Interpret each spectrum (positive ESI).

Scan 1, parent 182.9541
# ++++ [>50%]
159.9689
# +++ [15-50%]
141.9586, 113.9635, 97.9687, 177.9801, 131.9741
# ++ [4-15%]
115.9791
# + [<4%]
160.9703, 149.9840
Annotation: Likely inorganic or metal-containing ion. (p = 0.80). RT 1.0 min.

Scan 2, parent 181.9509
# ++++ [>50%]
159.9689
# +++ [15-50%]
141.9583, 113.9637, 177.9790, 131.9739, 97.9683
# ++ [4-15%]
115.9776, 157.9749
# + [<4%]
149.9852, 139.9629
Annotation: Likely inorganic or metal-containing ion. (p = 0.80). RT 1.0 min.

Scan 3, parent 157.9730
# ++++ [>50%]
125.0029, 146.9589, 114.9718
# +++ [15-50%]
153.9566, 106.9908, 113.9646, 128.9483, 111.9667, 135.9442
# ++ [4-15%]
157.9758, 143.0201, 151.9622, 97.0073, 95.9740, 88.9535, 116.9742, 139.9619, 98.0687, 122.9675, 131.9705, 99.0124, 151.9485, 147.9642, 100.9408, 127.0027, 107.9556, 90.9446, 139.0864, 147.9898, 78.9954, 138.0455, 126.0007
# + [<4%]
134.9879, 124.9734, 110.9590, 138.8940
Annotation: Likely inorganic or metal-containing ion. This scan alone may not settle the call. (p = 0.78). RT 1.1 min.

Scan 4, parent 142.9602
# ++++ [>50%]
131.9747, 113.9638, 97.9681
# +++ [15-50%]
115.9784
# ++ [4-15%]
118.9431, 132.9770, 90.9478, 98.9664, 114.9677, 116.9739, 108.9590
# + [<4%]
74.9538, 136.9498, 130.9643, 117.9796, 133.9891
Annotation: Likely inorganic or metal-containing ion. (p = 0.80). RT 1.1 min.

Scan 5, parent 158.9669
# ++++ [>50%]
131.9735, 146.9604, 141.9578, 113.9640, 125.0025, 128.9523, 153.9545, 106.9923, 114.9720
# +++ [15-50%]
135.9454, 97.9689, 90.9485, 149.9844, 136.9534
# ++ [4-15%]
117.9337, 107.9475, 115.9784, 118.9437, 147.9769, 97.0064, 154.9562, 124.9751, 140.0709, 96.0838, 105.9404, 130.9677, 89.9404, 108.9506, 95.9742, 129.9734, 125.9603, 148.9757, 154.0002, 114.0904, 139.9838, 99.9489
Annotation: Likely inorganic or metal-containing ion. (p = 0.80). RT 1.1 min.

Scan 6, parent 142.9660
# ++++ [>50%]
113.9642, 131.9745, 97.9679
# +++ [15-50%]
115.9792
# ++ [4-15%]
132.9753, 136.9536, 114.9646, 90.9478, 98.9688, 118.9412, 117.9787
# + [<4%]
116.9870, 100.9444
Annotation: Likely inorganic or metal-containing ion. (p = 0.80). RT 1.2 min.

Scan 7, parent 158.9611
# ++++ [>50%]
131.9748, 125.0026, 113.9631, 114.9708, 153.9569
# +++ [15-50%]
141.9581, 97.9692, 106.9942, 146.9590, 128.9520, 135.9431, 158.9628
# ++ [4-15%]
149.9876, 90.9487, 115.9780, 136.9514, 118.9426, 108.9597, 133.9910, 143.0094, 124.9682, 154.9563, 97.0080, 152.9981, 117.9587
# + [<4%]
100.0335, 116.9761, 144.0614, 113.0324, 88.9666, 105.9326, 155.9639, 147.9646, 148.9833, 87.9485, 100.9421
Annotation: Likely inorganic or metal-containing ion. (p = 0.80). RT 1.2 min.

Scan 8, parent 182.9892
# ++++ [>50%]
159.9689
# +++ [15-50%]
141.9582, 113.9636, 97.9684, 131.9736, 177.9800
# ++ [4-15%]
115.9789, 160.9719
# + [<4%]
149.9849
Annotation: Likely inorganic or metal-containing ion. (p = 0.80). RT 1.2 min.

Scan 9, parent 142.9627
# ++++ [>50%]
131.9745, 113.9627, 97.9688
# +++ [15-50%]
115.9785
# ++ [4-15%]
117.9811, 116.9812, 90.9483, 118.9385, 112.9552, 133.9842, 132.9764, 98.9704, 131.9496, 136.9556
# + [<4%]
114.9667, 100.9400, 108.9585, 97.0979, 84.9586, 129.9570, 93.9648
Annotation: Likely inorganic or metal-containing ion. (p = 0.80). RT 1.2 min.

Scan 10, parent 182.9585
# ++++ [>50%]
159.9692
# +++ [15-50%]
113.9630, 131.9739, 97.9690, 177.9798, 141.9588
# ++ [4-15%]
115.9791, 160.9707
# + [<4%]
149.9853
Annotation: Likely inorganic or metal-containing ion. (p = 0.80). RT 1.3 min.

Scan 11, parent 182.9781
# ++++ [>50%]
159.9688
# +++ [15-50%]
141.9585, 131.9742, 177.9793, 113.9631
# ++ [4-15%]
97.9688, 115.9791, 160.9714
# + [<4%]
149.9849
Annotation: Likely inorganic or metal-containing ion. (p = 0.80). RT 1.3 min.

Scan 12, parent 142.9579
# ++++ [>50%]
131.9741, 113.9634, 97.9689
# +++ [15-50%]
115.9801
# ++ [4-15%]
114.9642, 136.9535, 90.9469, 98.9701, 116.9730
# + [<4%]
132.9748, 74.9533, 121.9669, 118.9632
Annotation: Likely inorganic or metal-containing ion. (p = 0.80). RT 1.4 min.

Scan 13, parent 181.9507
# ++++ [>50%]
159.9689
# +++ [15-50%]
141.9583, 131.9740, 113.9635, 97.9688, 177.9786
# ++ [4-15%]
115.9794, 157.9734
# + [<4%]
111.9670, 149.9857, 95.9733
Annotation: Likely inorganic or metal-containing ion. (p = 0.80). RT 1.4 min.

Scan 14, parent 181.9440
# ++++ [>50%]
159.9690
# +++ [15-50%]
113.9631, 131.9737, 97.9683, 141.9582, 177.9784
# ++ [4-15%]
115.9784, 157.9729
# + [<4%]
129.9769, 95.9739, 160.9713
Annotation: Likely inorganic or metal-containing ion. (p = 0.80). RT 1.4 min.

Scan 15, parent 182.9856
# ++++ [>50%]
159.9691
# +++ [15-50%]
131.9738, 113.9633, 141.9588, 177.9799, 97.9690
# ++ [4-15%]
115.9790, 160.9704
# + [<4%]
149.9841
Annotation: Likely inorganic or metal-containing ion. (p = 0.80). RT 1.5 min.

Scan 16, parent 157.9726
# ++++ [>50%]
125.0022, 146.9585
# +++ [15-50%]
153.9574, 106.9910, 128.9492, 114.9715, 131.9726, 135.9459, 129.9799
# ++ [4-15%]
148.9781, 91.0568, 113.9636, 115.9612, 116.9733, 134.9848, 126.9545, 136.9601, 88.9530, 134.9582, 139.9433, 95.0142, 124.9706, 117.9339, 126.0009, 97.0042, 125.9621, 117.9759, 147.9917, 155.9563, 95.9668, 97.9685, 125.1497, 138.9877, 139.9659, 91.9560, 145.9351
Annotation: Likely inorganic or metal-containing ion. (p = 0.80). RT 1.5 min.

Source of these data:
Organism: Homo sapiens
Mass spectrometer: maXis
Study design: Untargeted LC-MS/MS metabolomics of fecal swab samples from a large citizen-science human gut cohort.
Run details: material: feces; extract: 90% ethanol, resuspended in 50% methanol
Project: AmericanGut3K dataset
